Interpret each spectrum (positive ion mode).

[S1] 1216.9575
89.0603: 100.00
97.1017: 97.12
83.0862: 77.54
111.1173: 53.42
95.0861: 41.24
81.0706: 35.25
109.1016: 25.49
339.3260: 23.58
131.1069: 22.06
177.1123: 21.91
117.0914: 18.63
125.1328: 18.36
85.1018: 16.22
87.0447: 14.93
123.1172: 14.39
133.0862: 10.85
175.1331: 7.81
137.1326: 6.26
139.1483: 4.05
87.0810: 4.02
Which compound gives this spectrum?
Low-mass fragments fit 137.1326 C10H17+, 133.0862 C6H13O3+, 131.1069 C7H15O2+, 125.1328 C9H17+, 123.1172 C9H15+, 117.0914 C6H13O2+, 111.1173 C8H15+, 109.1016 C8H13+, 97.1017 C7H13+, 95.0861 C7H11+, 89.0603 C4H9O2+, 87.0447 C4H7O2+, 85.1018 C6H13+, 83.0862 C6H11+, 81.0706 C6H9+. Possible markers: 89.0603 (polyethylene glycol unit). No formula scored well. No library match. tR 650 s.

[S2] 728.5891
89.0604: 100.00
85.1019: 46.34 C6H13+
133.0861: 28.22
117.0914: 28.00 C6H13O2+
97.1018: 20.10 C7H13+
177.1124: 15.47
83.0862: 14.15 C6H11+
87.0447: 13.88 C4H7O2+
313.3102: 12.48 C20H41O2+
111.1172: 10.55 C8H15+
161.1174: 7.39 C8H17O3+
357.3364: 6.28 C22H45O3+
99.1173: 6.03 C7H15+
131.1067: 4.70 C7H15O2+
125.1327: 4.46 C9H17+
269.2834: 4.41 C18H37O+
What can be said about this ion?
Tentatively CCCCCCCCCCCCCCCCCCOCCOCCOCCOCCOCCOCCOCCOCCOCCOCCO or a related isomer (C38H78O11, [M+NH4]+). Class: Organooxygen compounds. tR 651 s.
Structure candidates for C38H78O11 [M+NH4]+, most likely first: CCCCCCCCCCCCCCCCCCOCCOCCOCCOCCOCCOCCOCCOCCOCCOCCO 0.51; not listed 0.49

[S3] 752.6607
85.1019: 100.00 C6H13+
117.0914: 39.77 C6H13O2+
97.1018: 22.75 C7H13+
369.3731: 20.80 C24H49O2+
311.3311: 19.10 C21H43O+
99.1174: 15.98 C7H15+
83.0862: 14.15 C6H11+
111.1173: 13.05 C8H15+
253.2892: 11.30 C18H37+
113.1329: 10.24 C8H17+
175.1331: 8.32 C9H19O3+
127.1484: 6.81 C9H19+
125.1328: 6.64 C9H17+
169.1952: 5.75 C12H25+
155.1795: 5.63 C11H23+
141.1640: 5.39 C10H21+
183.2110: 5.04 C13H27+
101.0966: 4.91 C6H13O+
Identity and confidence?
Ion C42H90NO9+, likely [M+NH4]+ of C42H86O9; structure open. tR 654 s.
Structure candidates for C42H86O9 [M+NH4]+, most likely first: CCCCCCCCCCCCCCCCCCOCC(C)OCC(C)OCC(C)OCC(C)OCC(C)OCC(C)OCC(C)OCC(C)O (in silico) 0.20; not listed 0.80

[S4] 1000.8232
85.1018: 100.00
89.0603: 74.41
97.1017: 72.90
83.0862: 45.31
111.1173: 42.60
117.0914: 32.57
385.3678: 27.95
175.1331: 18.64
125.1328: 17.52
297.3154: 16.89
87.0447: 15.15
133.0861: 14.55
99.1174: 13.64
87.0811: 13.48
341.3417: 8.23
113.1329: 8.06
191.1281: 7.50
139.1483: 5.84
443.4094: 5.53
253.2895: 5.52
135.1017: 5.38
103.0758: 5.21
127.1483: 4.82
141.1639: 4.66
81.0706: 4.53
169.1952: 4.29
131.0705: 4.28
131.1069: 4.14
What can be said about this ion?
Low-mass fragments fit 139.1483 C10H19+, 135.1017 C6H15O3+, 125.1328 C9H17+, 117.0914 C6H13O2+, 113.1329 C8H17+, 111.1173 C8H15+, 103.0758 C5H11O2+, 99.1174 C7H15+, 97.1017 C7H13+, 89.0603 C4H9O2+, 87.0811 C5H11O+, 87.0447 C4H7O2+, 85.1018 C6H13+, 83.0862 C6H11+. Possible markers: 89.0603 (polyethylene glycol unit). No formula scored well. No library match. tR 657 s.

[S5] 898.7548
85.1018: 100.00 C6H13+
117.0914: 40.01 C6H13O2+
97.1017: 21.25 C7H13+
341.3417: 20.65 C22H45O2+
283.2997: 18.46 C19H39O+
99.1174: 13.88 C7H15+
83.0862: 13.56 C6H11+
111.1172: 12.94 C8H15+
225.2579: 9.14 C16H33+
175.1331: 8.18 C9H19O3+
113.1329: 7.87 C8H17+
101.0966: 6.87 C6H13O+
89.0603: 6.70
141.1639: 5.95 C10H21+
125.1328: 5.69 C9H17+
127.1484: 5.00 C9H19+
155.1796: 4.89 C11H23+
115.0757: 4.39 C6H11O2+
Which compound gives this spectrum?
Ion C49H104NO12+, likely [M+NH4]+ of C49H100O12; structure open. tR 659 s.
Structure candidates for C49H100O12 [M+NH4]+, most likely first: CCCCCCCCCCCCCCCCOCC(C)OCC(C)OCC(C)OCC(C)OCC(C)OCC(C)OCC(C)OCC(C)OCC(C)OCC(C)OCC(C)O (in silico) 0.16; not listed 0.84

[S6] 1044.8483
89.0603: 100.00
85.1018: 28.37 C6H13+
131.1069: 23.57 C7H15O2+
313.3101: 16.20 C20H41O2+
371.3521: 12.89 C23H47O3+
87.0447: 11.27 C4H7O2+
97.1017: 8.54 C7H13+
117.0914: 7.15 C6H13O2+
83.0862: 5.72 C6H11+
147.1017: 5.40 C7H15O3+
111.1173: 4.62 C8H15+
Best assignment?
Tentative composition C56H118NO15+. tR 660 s.

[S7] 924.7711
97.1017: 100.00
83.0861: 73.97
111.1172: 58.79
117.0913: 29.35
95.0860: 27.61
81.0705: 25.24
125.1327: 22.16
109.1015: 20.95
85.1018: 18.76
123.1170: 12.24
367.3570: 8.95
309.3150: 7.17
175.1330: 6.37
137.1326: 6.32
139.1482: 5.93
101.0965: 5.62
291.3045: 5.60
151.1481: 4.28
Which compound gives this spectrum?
Low-mass fragments fit 139.1482 C10H19+, 137.1326 C10H17+, 125.1327 C9H17+, 123.1170 C9H15+, 117.0913 C6H13O2+, 111.1172 C8H15+, 109.1015 C8H13+, 101.0965 C6H13O+, 97.1017 C7H13+, 95.0860 C7H11+, 85.1018 C6H13+, 83.0861 C6H11+, 81.0705 C6H9+. No formula scored well. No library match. tR 663 s.

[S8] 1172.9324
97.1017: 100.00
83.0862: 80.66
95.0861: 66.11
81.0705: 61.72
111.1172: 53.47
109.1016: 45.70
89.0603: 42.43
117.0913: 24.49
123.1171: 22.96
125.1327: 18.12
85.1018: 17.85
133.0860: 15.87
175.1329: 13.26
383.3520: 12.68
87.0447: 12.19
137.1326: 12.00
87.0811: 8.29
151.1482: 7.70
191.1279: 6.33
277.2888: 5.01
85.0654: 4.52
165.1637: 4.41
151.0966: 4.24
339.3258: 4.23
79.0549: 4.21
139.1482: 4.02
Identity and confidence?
Low-mass fragments fit 151.1482 C11H19+, 137.1326 C10H17+, 125.1327 C9H17+, 123.1171 C9H15+, 117.0913 C6H13O2+, 111.1172 C8H15+, 109.1016 C8H13+, 97.1017 C7H13+, 95.0861 C7H11+, 89.0603 C4H9O2+, 87.0811 C5H11O+, 87.0447 C4H7O2+, 85.1018 C6H13+, 83.0862 C6H11+, 81.0705 C6H9+. Possible markers: 89.0603 (polyethylene glycol unit). No formula scored well. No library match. tR 666 s.

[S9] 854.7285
85.1018: 100.00 C6H13+
355.3572: 84.47 C23H47O2+
97.1017: 78.32 C7H13+
103.0759: 72.66 C5H11O2+
87.0810: 53.32 C5H11O+
111.1172: 46.66 C8H15+
83.0862: 46.41 C6H11+
413.3991: 27.73 C26H53O3+
117.0914: 22.90 C6H13O2+
125.1328: 18.51 C9H17+
297.3152: 16.83 C20H41O+
99.1173: 13.79 C7H15+
175.1330: 9.86 C9H19O3+
81.0705: 8.75 C6H9+
113.1329: 8.36 C8H17+
139.1483: 6.24 C10H19+
95.0861: 5.65 C7H11+
253.2889: 5.16 C18H37+
127.1485: 5.12 C9H19+
145.1224: 5.00 C8H17O2+
105.0915: 4.21 C5H13O2+
233.1750: 4.17 C12H25O4+
169.1954: 4.16 C12H25+
155.1795: 4.15 C11H23+
101.0602: 4.08 C5H9O2+
Which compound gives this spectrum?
Tentative composition C47H100NO11+. tR 669 s.

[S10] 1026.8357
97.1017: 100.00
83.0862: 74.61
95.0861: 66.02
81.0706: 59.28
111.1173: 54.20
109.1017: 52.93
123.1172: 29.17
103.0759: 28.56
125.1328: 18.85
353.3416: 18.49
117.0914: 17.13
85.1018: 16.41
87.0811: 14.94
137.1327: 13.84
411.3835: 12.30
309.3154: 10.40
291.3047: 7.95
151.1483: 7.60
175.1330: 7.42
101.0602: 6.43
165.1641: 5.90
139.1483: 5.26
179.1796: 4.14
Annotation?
Low-mass fragments fit 165.1641 C12H21+, 151.1483 C11H19+, 139.1483 C10H19+, 137.1327 C10H17+, 125.1328 C9H17+, 123.1172 C9H15+, 117.0914 C6H13O2+, 111.1173 C8H15+, 109.1017 C8H13+, 103.0759 C5H11O2+, 101.0602 C5H9O2+, 97.1017 C7H13+, 95.0861 C7H11+, 87.0811 C5H11O+, 85.1018 C6H13+, 83.0862 C6H11+, 81.0706 C6H9+. No formula scored well. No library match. tR 671 s.

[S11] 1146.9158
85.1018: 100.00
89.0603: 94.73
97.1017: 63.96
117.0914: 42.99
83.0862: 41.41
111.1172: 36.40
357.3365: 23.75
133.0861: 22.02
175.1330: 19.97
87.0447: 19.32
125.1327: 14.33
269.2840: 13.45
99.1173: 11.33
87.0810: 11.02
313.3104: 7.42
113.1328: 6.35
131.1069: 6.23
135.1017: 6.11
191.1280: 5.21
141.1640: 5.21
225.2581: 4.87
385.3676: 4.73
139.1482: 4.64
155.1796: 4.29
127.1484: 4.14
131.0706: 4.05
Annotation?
Low-mass fragments fit 141.1640 C10H21+, 135.1017 C6H15O3+, 133.0861 C6H13O3+, 131.1069 C7H15O2+, 125.1327 C9H17+, 117.0914 C6H13O2+, 113.1328 C8H17+, 111.1172 C8H15+, 99.1173 C7H15+, 97.1017 C7H13+, 89.0603 C4H9O2+, 87.0810 C5H11O+, 87.0447 C4H7O2+, 85.1018 C6H13+, 83.0862 C6H11+. Possible markers: 133.0861 (polyethylene glycol unit), 89.0603 (polyethylene glycol unit). No formula scored well. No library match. tR 677 s.

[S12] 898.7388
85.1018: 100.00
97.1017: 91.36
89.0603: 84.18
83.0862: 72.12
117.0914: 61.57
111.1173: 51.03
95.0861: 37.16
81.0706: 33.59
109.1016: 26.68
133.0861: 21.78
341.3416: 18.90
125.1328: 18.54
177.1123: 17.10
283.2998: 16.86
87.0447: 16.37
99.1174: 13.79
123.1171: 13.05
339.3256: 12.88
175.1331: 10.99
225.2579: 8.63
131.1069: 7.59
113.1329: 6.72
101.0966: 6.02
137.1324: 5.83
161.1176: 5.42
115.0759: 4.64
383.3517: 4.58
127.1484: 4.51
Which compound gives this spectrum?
Low-mass fragments fit 161.1176 C8H17O3+, 137.1324 C10H17+, 133.0861 C6H13O3+, 131.1069 C7H15O2+, 125.1328 C9H17+, 123.1171 C9H15+, 117.0914 C6H13O2+, 113.1329 C8H17+, 111.1173 C8H15+, 109.1016 C8H13+, 101.0966 C6H13O+, 99.1174 C7H15+, 97.1017 C7H13+, 95.0861 C7H11+, 89.0603 C4H9O2+, 87.0447 C4H7O2+, 85.1018 C6H13+, 83.0862 C6H11+, 81.0706 C6H9+. Possible markers: 133.0861 (polyethylene glycol unit), 89.0603 (polyethylene glycol unit). No formula scored well. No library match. tR 686 s.

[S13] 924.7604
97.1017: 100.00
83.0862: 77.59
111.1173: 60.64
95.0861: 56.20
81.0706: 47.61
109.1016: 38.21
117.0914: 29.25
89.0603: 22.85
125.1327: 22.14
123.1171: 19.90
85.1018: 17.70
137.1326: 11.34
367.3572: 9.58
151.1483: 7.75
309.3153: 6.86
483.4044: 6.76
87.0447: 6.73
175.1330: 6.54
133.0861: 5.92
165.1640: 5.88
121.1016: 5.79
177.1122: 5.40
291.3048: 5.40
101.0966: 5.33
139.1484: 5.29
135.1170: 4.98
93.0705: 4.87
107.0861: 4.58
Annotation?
Low-mass fragments fit 165.1640 C12H21+, 151.1483 C11H19+, 139.1484 C10H19+, 137.1326 C10H17+, 133.0861 C6H13O3+, 125.1327 C9H17+, 123.1171 C9H15+, 117.0914 C6H13O2+, 111.1173 C8H15+, 109.1016 C8H13+, 101.0966 C6H13O+, 97.1017 C7H13+, 95.0861 C7H11+, 89.0603 C4H9O2+, 87.0447 C4H7O2+, 85.1018 C6H13+, 83.0862 C6H11+, 81.0706 C6H9+. Possible markers: 89.0603 (polyethylene glycol unit). No formula scored well. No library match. tR 689 s.

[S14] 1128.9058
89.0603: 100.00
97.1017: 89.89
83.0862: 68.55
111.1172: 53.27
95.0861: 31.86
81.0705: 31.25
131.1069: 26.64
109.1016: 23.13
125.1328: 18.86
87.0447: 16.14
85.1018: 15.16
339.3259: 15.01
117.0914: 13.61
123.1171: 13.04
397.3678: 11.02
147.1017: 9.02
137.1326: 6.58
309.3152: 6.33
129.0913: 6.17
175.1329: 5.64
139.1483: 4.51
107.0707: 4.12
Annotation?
Low-mass fragments fit 137.1326 C10H17+, 131.1069 C7H15O2+, 129.0913 C7H13O2+, 125.1328 C9H17+, 123.1171 C9H15+, 117.0914 C6H13O2+, 111.1172 C8H15+, 109.1016 C8H13+, 97.1017 C7H13+, 95.0861 C7H11+, 89.0603 C4H9O2+, 87.0447 C4H7O2+, 85.1018 C6H13+, 83.0862 C6H11+, 81.0705 C6H9+. Possible markers: 89.0603 (polyethylene glycol unit). No formula scored well. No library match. tR 690 s.

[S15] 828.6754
89.0603: 100.00
85.1018: 66.65 C6H13+
117.0914: 42.68 C6H13O2+
97.1017: 41.02 C7H13+
83.0862: 27.12 C6H11+
133.0861: 26.20
111.1172: 23.16 C8H15+
357.3366: 17.37 C22H45O3+
87.0447: 16.06 C4H7O2+
175.1331: 12.60 C9H19O3+
313.3102: 11.34 C20H41O2+
177.1124: 10.35
125.1328: 10.27 C9H17+
131.1069: 10.19 C7H15O2+
269.2841: 9.68 C18H37O+
99.1173: 9.03 C7H15+
87.0811: 8.10 C5H11O+
221.1385: 7.52
113.1329: 4.96 C8H17+
81.0705: 4.82 C6H9+
225.2577: 4.67 C16H33+
95.0861: 4.50 C7H11+
135.1018: 4.09 C6H15O3+
Which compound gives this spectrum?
Ion C44H94NO12+, likely [M+NH4]+ of C44H90O12; structure open. tR 690 s.

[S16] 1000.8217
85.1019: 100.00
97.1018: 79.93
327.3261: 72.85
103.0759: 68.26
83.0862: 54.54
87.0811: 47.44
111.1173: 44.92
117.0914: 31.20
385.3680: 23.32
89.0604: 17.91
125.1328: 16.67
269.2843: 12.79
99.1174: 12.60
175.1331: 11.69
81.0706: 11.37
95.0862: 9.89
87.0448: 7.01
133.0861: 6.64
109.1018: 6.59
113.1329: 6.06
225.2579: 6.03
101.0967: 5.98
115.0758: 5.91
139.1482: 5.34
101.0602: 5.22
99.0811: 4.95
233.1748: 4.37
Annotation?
Low-mass fragments fit 139.1482 C10H19+, 133.0861 C6H13O3+, 125.1328 C9H17+, 117.0914 C6H13O2+, 115.0758 C6H11O2+, 113.1329 C8H17+, 111.1173 C8H15+, 109.1018 C8H13+, 103.0759 C5H11O2+, 101.0967 C6H13O+, 101.0602 C5H9O2+, 99.1174 C7H15+, 97.1018 C7H13+, 95.0862 C7H11+, 89.0604 C4H9O2+, 87.0811 C5H11O+, 87.0448 C4H7O2+, 85.1019 C6H13+, 83.0862 C6H11+, 81.0706 C6H9+. Possible markers: 89.0604 (polyethylene glycol unit). No formula scored well. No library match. tR 691 s.

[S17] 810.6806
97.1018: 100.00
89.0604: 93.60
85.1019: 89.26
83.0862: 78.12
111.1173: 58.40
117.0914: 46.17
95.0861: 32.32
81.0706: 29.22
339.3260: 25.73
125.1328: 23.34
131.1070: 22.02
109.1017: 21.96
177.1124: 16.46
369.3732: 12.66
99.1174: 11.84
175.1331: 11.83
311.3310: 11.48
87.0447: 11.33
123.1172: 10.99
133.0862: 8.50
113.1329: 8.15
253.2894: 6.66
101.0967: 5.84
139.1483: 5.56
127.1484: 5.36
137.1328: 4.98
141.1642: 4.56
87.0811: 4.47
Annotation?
Low-mass fragments fit 139.1483 C10H19+, 133.0862 C6H13O3+, 131.1070 C7H15O2+, 127.1484 C9H19+, 125.1328 C9H17+, 123.1172 C9H15+, 117.0914 C6H13O2+, 113.1329 C8H17+, 111.1173 C8H15+, 109.1017 C8H13+, 101.0967 C6H13O+, 99.1174 C7H15+, 97.1018 C7H13+, 95.0861 C7H11+, 89.0604 C4H9O2+, 87.0447 C4H7O2+, 85.1019 C6H13+, 83.0862 C6H11+, 81.0706 C6H9+. Possible markers: 89.0604 (polyethylene glycol unit). No formula scored well. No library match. tR 693 s.

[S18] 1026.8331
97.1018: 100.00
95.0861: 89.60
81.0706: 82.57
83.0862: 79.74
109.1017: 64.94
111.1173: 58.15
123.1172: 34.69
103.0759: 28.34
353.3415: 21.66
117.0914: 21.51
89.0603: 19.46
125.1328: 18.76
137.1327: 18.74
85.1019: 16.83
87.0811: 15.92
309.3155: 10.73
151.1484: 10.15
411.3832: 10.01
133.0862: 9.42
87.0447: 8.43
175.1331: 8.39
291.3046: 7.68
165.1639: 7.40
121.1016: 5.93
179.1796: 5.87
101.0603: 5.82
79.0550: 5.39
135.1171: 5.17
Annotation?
Low-mass fragments fit 165.1639 C12H21+, 151.1484 C11H19+, 137.1327 C10H17+, 135.1171 C10H15+, 133.0862 C6H13O3+, 125.1328 C9H17+, 123.1172 C9H15+, 117.0914 C6H13O2+, 111.1173 C8H15+, 109.1017 C8H13+, 103.0759 C5H11O2+, 101.0603 C5H9O2+, 97.1018 C7H13+, 95.0861 C7H11+, 89.0603 C4H9O2+, 87.0811 C5H11O+, 87.0447 C4H7O2+, 85.1019 C6H13+, 83.0862 C6H11+, 81.0706 C6H9+, 79.0550 C6H7+. Possible markers: 89.0603 (polyethylene glycol unit). No formula scored well. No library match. tR 694 s.

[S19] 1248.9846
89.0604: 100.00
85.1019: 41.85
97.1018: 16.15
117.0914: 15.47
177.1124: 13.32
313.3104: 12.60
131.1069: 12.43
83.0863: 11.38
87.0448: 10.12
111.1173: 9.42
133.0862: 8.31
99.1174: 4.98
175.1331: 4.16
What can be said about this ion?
Low-mass fragments fit 133.0862 C6H13O3+, 131.1069 C7H15O2+, 117.0914 C6H13O2+, 111.1173 C8H15+, 97.1018 C7H13+, 89.0604 C4H9O2+, 87.0448 C4H7O2+, 85.1019 C6H13+, 83.0863 C6H11+. Possible markers: 89.0604 (polyethylene glycol unit). No formula scored well. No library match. tR 700 s.

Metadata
Sample origin: Mus musculus
Mass spectrometer: Q Exactive
Study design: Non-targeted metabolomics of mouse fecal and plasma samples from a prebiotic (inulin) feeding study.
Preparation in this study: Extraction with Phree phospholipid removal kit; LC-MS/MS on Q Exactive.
Material: feces
Treatment: inulin prebiotic
Extract: Phree phospholipid removal kit
Title: Plasma and Fecal Samples
Tags: metabolomics, plasma
